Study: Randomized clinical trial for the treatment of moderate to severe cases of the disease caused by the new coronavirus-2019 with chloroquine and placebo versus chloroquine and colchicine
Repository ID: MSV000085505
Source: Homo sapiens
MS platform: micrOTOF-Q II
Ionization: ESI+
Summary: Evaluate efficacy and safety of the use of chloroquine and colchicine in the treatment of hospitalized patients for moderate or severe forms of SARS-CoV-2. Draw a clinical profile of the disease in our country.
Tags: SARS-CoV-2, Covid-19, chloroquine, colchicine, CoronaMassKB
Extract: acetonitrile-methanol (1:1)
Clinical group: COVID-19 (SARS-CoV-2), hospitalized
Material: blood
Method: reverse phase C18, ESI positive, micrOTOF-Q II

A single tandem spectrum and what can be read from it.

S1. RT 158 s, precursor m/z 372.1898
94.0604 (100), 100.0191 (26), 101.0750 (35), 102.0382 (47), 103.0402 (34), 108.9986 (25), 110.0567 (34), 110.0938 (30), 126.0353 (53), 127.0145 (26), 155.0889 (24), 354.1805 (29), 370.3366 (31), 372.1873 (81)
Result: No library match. No formula scored well. Losses from the precursor: H2O to 354.1805.
